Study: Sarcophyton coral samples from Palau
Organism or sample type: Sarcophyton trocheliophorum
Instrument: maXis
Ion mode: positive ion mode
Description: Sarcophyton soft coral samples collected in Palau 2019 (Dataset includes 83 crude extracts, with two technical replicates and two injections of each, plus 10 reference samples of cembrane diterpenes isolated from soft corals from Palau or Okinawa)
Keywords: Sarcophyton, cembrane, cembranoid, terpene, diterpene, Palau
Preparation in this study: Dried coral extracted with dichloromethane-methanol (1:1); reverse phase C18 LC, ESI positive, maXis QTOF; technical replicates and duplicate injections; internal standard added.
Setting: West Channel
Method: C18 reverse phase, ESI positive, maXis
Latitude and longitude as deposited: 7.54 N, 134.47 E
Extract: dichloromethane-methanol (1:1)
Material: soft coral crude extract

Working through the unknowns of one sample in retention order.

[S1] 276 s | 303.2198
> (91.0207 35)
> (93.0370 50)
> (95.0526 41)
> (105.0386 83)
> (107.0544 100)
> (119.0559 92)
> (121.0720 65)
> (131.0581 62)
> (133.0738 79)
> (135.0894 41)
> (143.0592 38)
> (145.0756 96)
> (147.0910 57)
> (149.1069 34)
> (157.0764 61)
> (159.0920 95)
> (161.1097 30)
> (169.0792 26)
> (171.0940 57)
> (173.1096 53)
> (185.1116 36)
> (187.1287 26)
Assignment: By mass alone: 157.0764 C10H9N2+.

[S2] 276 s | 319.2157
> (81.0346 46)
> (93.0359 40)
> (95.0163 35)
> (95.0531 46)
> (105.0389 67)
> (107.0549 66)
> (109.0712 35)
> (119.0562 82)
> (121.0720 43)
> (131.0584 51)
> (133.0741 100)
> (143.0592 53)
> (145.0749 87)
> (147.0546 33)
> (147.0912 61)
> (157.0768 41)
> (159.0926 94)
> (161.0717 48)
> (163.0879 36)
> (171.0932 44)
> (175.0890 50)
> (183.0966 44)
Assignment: No confident match or formula.

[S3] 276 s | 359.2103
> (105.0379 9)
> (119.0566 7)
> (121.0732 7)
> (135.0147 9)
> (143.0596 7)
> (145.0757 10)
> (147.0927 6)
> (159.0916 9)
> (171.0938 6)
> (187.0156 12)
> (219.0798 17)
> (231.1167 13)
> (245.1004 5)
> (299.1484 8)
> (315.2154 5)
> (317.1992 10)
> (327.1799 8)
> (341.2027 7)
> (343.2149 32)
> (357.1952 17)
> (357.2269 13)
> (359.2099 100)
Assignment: Mass differences fit C2H2O to 317.1992. By mass alone: 145.0757 C9H9N2+.

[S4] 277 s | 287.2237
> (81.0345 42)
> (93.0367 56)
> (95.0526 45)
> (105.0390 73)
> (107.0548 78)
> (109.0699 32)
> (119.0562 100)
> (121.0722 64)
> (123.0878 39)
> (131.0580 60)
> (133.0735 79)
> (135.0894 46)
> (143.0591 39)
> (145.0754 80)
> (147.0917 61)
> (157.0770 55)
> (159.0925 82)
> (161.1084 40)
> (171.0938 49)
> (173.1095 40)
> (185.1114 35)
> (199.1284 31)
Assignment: By mass alone: 145.0754 C9H9N2+.

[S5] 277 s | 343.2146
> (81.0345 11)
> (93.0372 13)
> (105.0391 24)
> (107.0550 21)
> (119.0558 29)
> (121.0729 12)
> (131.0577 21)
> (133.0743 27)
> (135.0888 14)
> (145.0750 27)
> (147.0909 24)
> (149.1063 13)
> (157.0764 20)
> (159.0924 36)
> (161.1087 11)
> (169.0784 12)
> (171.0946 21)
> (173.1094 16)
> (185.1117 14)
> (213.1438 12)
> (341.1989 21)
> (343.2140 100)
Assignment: By mass alone: 157.0764 C10H9N2+.

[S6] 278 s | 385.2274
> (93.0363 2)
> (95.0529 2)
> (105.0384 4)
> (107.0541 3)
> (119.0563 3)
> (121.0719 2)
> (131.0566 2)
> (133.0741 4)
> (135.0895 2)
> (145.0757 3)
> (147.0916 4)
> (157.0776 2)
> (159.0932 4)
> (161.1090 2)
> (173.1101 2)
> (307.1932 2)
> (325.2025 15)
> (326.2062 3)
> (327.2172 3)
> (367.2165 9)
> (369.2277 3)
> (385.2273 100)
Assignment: Mass differences fit H2O to 367.2165. By mass alone: 145.0757 C9H9N2+.

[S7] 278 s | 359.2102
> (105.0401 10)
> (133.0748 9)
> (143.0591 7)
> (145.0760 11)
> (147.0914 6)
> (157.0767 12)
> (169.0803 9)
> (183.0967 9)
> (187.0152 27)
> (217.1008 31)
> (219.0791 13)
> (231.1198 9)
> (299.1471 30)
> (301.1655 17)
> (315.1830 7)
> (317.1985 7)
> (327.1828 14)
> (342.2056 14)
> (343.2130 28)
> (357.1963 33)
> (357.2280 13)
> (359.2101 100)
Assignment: Mass differences fit CH4O to 327.1828, C2H2O to 317.1985. By mass alone: 145.0760 C9H9N2+.

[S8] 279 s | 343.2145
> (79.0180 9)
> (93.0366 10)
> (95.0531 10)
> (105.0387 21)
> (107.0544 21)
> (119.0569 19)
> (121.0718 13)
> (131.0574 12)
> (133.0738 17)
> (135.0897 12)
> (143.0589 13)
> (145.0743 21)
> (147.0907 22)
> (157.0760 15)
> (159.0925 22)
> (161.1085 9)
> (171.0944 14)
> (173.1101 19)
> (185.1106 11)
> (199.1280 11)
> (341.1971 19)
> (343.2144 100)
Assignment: By mass alone: 157.0760 C10H9N2+, 79.0180 C5H3O+.
